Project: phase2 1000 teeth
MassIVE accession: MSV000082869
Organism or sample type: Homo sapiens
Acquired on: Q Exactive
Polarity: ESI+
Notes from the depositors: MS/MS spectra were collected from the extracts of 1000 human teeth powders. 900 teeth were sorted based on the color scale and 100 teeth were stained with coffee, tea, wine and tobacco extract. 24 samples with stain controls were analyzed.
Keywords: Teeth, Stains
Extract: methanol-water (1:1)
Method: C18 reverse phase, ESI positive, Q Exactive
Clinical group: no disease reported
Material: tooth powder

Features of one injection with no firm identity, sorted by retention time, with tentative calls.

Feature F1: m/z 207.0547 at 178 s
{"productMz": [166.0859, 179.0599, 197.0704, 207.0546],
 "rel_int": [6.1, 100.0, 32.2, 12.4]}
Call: Likely phenazine-1-carboxylic acid, O=C(O)c1cccc2nc3ccccc3nc12 (C13H8N2O2, [M+H-H2O]+). Confidence 0.87.
Possible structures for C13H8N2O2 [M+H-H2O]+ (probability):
- phenazine-1-carboxylic acid, O=C(O)c1cccc2nc3ccccc3nc12: 0.87
- not listed: 0.13
Peak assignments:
- m/z 179.0599 C12H7N2+ (CO lost)
- m/z 207.0546 C13H7N2O+ precursor

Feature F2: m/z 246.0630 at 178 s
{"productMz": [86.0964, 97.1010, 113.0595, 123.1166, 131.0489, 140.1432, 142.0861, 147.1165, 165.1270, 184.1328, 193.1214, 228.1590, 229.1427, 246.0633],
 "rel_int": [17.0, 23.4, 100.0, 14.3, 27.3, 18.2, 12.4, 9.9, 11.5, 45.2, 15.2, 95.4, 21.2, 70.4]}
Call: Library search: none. No confident formula. By mass alone: 142.0861 C7H12NO2+, 113.0595 C6H9O2+, 97.1010 C7H13+, 86.0964 C5H12N+. Often a marker: 86.0964 (leucine or isoleucine immonium); isomers are possible.

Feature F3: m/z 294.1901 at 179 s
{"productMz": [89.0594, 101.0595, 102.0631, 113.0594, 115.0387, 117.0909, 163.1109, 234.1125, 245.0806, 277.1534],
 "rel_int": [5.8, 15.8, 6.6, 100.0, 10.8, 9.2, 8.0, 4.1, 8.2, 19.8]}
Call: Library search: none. Ranked ion formulas (unconfirmed): C13H28NO6+ (60% of fragment height). By mass alone: 117.0909 C6H13O2+, 101.0595 C5H9O2+, 89.0594 C4H9O2+.

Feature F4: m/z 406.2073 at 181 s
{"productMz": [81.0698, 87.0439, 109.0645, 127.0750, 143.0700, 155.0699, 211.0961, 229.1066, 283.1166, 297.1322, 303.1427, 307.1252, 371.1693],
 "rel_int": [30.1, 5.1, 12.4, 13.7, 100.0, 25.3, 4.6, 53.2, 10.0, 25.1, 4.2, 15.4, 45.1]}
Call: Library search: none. Ranked ion formulas (unconfirmed): C18H32NO9+ (93% of fragment height). Mass differences fit H2O + NH3 to 371.1693. By mass alone: 155.0699 C8H11O3+, 143.0700 C7H11O3+, 127.0750 C7H11O2+, 109.0645 C7H9O+, 87.0439 C4H7O2+, 81.0698 C6H9+.

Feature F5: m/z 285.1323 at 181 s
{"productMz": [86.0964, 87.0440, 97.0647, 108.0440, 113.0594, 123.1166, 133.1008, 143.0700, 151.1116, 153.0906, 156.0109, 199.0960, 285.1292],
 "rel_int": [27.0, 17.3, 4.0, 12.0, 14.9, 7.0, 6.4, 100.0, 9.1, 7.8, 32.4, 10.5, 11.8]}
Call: The ion at 143.0700 would be the monomer if this is a proton-bound dimer. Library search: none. No confident formula. By mass alone: 151.1116 C10H15O+, 143.0700 C7H11O3+, 133.1008 C10H13+, 123.1166 C9H15+, 113.0594 C6H9O2+, 108.0440 C6H6NO+, 87.0440 C4H7O2+, 86.0964 C5H12N+. Often a marker: 86.0964 (leucine or isoleucine immonium); isomers are possible.

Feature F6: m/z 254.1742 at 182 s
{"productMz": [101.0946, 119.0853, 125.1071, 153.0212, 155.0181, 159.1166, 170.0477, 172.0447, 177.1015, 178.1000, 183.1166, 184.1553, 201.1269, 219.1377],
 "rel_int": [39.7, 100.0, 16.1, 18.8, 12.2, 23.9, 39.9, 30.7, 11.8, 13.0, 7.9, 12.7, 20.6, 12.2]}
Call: Likely formula C14H20O3 ([M+NH4]+, ion C14H24NO3+).

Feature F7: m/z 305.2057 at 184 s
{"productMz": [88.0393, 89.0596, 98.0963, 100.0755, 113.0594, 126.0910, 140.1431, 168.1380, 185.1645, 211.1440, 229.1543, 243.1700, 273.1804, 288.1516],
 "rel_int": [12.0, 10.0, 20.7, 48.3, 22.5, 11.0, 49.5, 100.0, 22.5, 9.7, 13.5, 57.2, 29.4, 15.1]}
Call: Tentative composition C14H29N2O5+. Confidence 0.73.
Peak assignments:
- m/z 88.0393 C3H6NO2+
- m/z 89.0596 C4H9O2+
- m/z 98.0963 C6H12N+
- m/z 100.0755 C5H10NO+
- m/z 113.0594 C6H9O2+
- m/z 126.0910 C7H12NO+
- m/z 140.1431 C9H18N+
- m/z 168.1380 C10H18NO+
- m/z 185.1645 C10H21N2O+
- m/z 211.1440 C11H19N2O2+ (C3H10O3 lost)
- m/z 229.1543 C11H21N2O3+ (C3H8O2 lost)
- m/z 243.1700 C12H23N2O3+ (C2H6O2 lost)
- m/z 273.1804 C13H25N2O4+ (CH4O lost)

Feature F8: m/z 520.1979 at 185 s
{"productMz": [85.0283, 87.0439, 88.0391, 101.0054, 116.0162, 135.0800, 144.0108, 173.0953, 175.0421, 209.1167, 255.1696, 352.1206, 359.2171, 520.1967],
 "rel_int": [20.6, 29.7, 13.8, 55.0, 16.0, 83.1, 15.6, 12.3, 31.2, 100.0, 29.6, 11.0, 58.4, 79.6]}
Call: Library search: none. No confident formula. By mass alone: 135.0800 C9H11O+, 88.0391 C3H6NO2+, 87.0439 C4H7O2+, 85.0283 C4H5O2+.

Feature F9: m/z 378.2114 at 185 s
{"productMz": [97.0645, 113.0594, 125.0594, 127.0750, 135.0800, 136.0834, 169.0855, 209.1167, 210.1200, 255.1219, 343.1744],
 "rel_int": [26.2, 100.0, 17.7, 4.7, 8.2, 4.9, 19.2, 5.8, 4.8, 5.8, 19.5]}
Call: Likely formula C17H28O8 ([M+NH4]+, ion C17H32NO8+). A better scan would help confirm this. Confidence 0.79.
Peak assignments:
- m/z 97.0645 C6H9O+
- m/z 113.0594 C6H9O2+
- m/z 125.0594 C7H9O2+
- m/z 127.0750 C7H11O2+
- m/z 135.0800 C9H11O+
- m/z 169.0855 C9H13O3+
- m/z 343.1744 C17H27O7+ (H2O + NH3 lost)

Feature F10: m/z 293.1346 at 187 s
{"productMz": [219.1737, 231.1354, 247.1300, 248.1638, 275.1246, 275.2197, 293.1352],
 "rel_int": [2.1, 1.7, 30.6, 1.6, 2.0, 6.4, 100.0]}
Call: Tentative composition C14H22NaO5+. This ion alone may not settle the call. Confidence 0.72.
Peak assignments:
- m/z 231.1354 C13H20NaO2+ (CH2O3 lost)
- m/z 247.1300 C13H20NaO3+ (CH2O2 lost)
- m/z 275.1246 C14H20NaO4+ (H2O lost)
- m/z 293.1352 C14H22NaO5+ precursor

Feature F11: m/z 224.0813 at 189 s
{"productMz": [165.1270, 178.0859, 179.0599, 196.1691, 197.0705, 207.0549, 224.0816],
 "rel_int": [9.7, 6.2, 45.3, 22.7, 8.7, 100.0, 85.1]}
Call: Likely phenazine-1-carboxamide, NC(=O)c1cccc2nc3ccccc3nc12 (C13H9N3O, [M+H]+). Confidence 0.84.
Possible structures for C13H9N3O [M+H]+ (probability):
- phenazine-1-carboxamide, NC(=O)c1cccc2nc3ccccc3nc12: 0.84
- not listed: 0.16
Peak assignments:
- m/z 179.0599 C12H7N2+ (CH3NO lost)
- m/z 197.0705 C12H9N2O+ (HCN lost)
- m/z 207.0549 C13H7N2O+ (NH3 lost)
- m/z 224.0816 C13H10N3O+ precursor

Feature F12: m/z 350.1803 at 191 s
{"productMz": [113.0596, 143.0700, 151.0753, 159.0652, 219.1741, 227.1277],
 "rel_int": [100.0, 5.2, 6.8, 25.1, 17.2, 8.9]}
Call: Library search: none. Ranked ion formulas (unconfirmed): C15H28NO8+ (76% of fragment height). The first would be C15H24O8 as [M+NH4]+. Under C15H28NO8+: fragments: 227.1277 C12H19O4+, 159.0652 C7H11O4+, 151.0753 C9H11O2+, 143.0700 C7H11O3+, 113.0596 C6H9O2+.

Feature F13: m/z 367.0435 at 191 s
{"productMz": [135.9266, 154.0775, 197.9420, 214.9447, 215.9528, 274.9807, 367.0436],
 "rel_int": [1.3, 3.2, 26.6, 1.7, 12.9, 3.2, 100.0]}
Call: Likely inorganic or metal-containing ion. Confidence 0.80.

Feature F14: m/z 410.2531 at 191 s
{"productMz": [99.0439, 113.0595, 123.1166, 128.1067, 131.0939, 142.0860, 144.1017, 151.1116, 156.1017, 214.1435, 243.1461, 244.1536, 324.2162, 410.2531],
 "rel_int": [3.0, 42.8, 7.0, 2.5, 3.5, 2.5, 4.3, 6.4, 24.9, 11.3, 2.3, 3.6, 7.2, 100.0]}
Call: Tentative composition C22H36NO6+. Confidence 0.81.
Peak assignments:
- m/z 99.0439 C5H7O2+
- m/z 113.0595 C6H9O2+
- m/z 123.1166 C9H15+
- m/z 128.1067 C7H14NO+
- m/z 142.0860 C7H12NO2+
- m/z 144.1017 C7H14NO2+
- m/z 151.1116 C10H15O+
- m/z 156.1017 C8H14NO2+
- m/z 214.1435 C11H20NO3+
- m/z 244.1536 C12H22NO4+
- m/z 324.2162 C18H30NO4+ (C4H6O2 lost)
- m/z 410.2531 C22H36NO6+ precursor

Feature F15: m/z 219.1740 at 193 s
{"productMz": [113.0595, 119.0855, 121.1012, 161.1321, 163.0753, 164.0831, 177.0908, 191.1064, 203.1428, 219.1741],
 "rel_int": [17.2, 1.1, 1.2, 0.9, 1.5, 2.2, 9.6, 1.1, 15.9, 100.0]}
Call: Tentative composition C15H23O+.

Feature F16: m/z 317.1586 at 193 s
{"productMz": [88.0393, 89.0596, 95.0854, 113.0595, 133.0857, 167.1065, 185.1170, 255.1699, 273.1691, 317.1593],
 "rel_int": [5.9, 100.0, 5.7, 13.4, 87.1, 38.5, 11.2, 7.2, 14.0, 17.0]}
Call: Tentative composition C15H25O7+. Confidence 0.79.
Peak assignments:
- m/z 89.0596 C4H9O2+
- m/z 95.0854 C7H11+
- m/z 113.0595 C6H9O2+
- m/z 133.0857 C6H13O3+
- m/z 167.1065 C10H15O2+
- m/z 185.1170 C10H17O3+
- m/z 273.1691 C14H25O5+ (CO2 lost)
- m/z 317.1593 C15H25O7+ precursor

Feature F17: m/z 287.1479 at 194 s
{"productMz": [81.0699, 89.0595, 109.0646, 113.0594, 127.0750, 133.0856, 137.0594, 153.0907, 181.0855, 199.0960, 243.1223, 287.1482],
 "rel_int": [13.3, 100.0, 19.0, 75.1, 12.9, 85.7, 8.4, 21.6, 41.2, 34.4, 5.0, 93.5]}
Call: Tentative composition C14H23O6+. The call may need more than this one scan. Confidence 0.55.
Peak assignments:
- m/z 81.0699 C6H9+
- m/z 89.0595 C4H9O2+
- m/z 109.0646 C7H9O+
- m/z 113.0594 C6H9O2+
- m/z 127.0750 C7H11O2+
- m/z 133.0856 C6H13O3+
- m/z 137.0594 C8H9O2+
- m/z 153.0907 C9H13O2+
- m/z 181.0855 C10H13O3+
- m/z 199.0960 C10H15O4+ (C4H8O2 lost)
- m/z 243.1223 C12H19O5+ (C2H4O lost)
- m/z 287.1482 C14H23O6+ precursor

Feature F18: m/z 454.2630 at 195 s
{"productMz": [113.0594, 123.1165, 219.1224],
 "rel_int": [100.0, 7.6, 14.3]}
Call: Likely formula C20H36O10 ([M+NH4]+, ion C20H40NO10+). Confidence 0.79.
Possible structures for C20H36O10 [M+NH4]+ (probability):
- C=C(C)C(=O)OCCOCCOCCOCCOCCOCCOCCC(=O)OC: 0.24
- C=C(C)C(=O)OCCOCCOCCOCCOCCOCCOCCOC(C)=O: 0.10
- not listed: 0.66
Peak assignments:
- m/z 113.0594 C6H9O2+
- m/z 123.1165 C9H15+
- m/z 219.1224 C10H19O5+

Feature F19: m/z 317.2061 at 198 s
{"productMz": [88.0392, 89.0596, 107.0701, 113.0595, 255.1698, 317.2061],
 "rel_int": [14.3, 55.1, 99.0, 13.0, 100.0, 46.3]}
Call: Likely formula C15H28N2O5 ([M+H]+, ion C15H29N2O5+). Confidence 0.84.
Peak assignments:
- m/z 88.0392 C3H6NO2+
- m/z 89.0596 C4H9O2+
- m/z 107.0701 C4H11O3+
- m/z 113.0595 C6H9O2+
- m/z 255.1698 C13H23N2O3+ (C2H6O2 lost)
- m/z 317.2061 C15H29N2O5+ precursor

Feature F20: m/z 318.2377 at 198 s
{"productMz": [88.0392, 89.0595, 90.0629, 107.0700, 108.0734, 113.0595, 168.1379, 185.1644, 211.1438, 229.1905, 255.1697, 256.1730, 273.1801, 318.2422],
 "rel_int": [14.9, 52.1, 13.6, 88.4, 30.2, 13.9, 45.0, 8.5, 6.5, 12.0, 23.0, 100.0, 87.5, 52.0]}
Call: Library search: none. No confident formula. Mass differences fit C2H7N to 273.1801. By mass alone: 168.1379 C10H18NO+, 113.0595 C6H9O2+, 107.0700 C4H11O3+, 89.0595 C4H9O2+, 88.0392 C3H6NO2+. Often a marker: 89.0595 (polyethylene glycol unit); isomers are possible.

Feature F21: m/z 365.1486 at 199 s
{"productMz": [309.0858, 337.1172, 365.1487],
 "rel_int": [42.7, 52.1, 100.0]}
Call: Likely formula C21H20N2O4 ([M+H]+, ion C21H21N2O4+). Confidence 0.89.
Possible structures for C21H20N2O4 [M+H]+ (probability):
- CCOC(=O)c1ccc2nc(C)cc(Nc3ccc(C(=O)OC)cc3)c2c1: 0.08
- CCOC(=O)c1ccc(Nc2cc(C)nc3ccc(C(=O)OC)cc23)cc1: 0.03
- not listed: 0.89
Peak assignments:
- m/z 309.0858 C17H13N2O4+ (C4H8 lost)
- m/z 337.1172 C19H17N2O4+ (C2H4 lost)
- m/z 365.1487 C21H21N2O4+ precursor

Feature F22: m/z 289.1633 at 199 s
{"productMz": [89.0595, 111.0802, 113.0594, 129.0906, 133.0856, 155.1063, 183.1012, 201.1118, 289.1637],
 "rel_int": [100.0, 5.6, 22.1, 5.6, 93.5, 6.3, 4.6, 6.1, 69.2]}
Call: The ion is C14H25O6+. A better scan would help confirm this. Confidence 0.91.
Peak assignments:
- m/z 89.0595 C4H9O2+
- m/z 111.0802 C7H11O+
- m/z 113.0594 C6H9O2+
- m/z 129.0906 C7H13O2+
- m/z 133.0856 C6H13O3+
- m/z 155.1063 C9H15O2+
- m/z 183.1012 C10H15O3+
- m/z 201.1118 C10H17O4+ (C4H8O2 lost)
- m/z 289.1637 C14H25O6+ precursor

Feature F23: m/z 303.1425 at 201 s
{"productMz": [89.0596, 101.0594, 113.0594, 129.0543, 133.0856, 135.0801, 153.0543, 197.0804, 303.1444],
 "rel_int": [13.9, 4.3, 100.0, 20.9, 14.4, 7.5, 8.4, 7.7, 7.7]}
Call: Likely formula C14H22O7 ([M+H]+, ion C14H23O7+). Confidence 0.84.
Peak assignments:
- m/z 89.0596 C4H9O2+
- m/z 101.0594 C5H9O2+
- m/z 113.0594 C6H9O2+
- m/z 129.0543 C6H9O3+
- m/z 133.0856 C6H13O3+
- m/z 135.0801 C9H11O+
- m/z 153.0543 C8H9O3+
- m/z 197.0804 C10H13O4+
- m/z 303.1444 C14H23O7+ precursor

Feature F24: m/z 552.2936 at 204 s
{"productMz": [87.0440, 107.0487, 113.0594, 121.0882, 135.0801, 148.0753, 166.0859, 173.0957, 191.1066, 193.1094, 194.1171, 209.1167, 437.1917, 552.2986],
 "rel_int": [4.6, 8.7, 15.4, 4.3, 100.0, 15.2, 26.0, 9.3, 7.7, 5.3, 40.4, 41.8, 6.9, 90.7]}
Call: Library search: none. Ranked ion formulas (unconfirmed): C32H42NO7+ (91% of fragment height). Under C32H42NO7+: fragments: 209.1167 C12H17O3+, 194.1171 C11H16NO2+, 191.1066 C12H15O2+, 173.0957 C12H13O+, 166.0859 C9H12NO2+, 148.0753 C9H10NO+, 135.0801 C9H11O+, 113.0594 C6H9O2+, 107.0487 C7H7O+, 87.0440 C4H7O2+.

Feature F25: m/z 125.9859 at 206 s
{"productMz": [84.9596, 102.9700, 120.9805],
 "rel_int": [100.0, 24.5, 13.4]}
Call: Likely calcium adduct ion: CaC3H4NO2+. Confidence 0.65.

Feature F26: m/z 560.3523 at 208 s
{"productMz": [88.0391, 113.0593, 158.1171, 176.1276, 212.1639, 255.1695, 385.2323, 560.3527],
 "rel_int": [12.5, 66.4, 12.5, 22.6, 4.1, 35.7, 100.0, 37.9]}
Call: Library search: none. Ranked ion formulas (unconfirmed): C27H50N3O9+ (100% of fragment height). By mass alone: 158.1171 C8H16NO2+, 113.0593 C6H9O2+, 88.0391 C3H6NO2+.

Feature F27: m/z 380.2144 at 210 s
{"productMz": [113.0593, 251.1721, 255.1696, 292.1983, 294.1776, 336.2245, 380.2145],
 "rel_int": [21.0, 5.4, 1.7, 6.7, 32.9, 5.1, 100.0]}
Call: Tentative composition C17H31N3NaO5+. Confidence 0.68.
Peak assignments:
- m/z 113.0593 C6H9O2+
- m/z 251.1721 C12H24N2NaO2+
- m/z 255.1696 C13H23N2O3+
- m/z 292.1983 C14H27N3NaO2+ (C3H4O3 lost)
- m/z 294.1776 C13H25N3NaO3+ (C4H6O2 lost)
- m/z 336.2245 C16H31N3NaO3+ (CO2 lost)
- m/z 380.2145 C17H31N3NaO5+ precursor

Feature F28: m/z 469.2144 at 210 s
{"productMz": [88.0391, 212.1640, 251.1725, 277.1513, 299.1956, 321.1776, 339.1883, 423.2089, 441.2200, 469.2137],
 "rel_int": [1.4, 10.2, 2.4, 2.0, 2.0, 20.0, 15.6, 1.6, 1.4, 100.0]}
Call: Likely formula C20H34N2O9 ([M+Na]+, ion C20H34N2NaO9+). Confidence 0.87.
Peak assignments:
- m/z 88.0391 C3H6NO2+
- m/z 212.1640 C12H22NO2+
- m/z 251.1725 C12H24N2NaO2+
- m/z 277.1513 C13H22N2NaO3+
- m/z 299.1956 C15H27N2O4+
- m/z 321.1776 C15H26N2NaO4+
- m/z 339.1883 C15H28N2NaO5+
- m/z 423.2089 C19H32N2NaO7+ (CH2O2 lost)
- m/z 441.2200 C19H34N2NaO8+ (CO lost)
- m/z 469.2137 C20H34N2NaO9+ precursor

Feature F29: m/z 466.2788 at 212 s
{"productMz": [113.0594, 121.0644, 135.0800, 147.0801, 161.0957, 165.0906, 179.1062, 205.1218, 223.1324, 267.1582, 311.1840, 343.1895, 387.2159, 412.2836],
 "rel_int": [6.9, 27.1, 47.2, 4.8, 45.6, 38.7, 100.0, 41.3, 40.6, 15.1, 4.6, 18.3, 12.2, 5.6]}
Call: [M+NH4]+ of C25H36O7; a weak lead is CC(C)(c1ccc(OCCOCCO)cc1)c1ccc(OCCOCCO)c(CCO)c1 or something close to it. Confidence 0.51.
Peak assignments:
- m/z 113.0594 C6H9O2+
- m/z 121.0644 C8H9O+
- m/z 135.0800 C9H11O+
- m/z 147.0801 C10H11O+
- m/z 161.0957 C11H13O+
- m/z 165.0906 C10H13O2+
- m/z 179.1062 C11H15O2+
- m/z 205.1218 C13H17O2+
- m/z 223.1324 C13H19O3+
- m/z 267.1582 C15H23O4+
- m/z 311.1840 C17H27O5+
- m/z 387.2159 C23H31O5+ (C2H9NO2 lost)
